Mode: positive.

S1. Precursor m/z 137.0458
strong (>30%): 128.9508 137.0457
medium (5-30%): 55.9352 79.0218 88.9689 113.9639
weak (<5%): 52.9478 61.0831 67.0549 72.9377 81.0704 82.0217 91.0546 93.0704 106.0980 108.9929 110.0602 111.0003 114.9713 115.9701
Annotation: Best ion formula, uncertain: C5H5N4O+. A better scan would help confirm this. tR 68 s.

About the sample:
Organism or sample type: Homo sapiens
Acquired on: Q Exactive
Study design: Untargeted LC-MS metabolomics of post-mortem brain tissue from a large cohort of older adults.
Material: brain tissue
Project: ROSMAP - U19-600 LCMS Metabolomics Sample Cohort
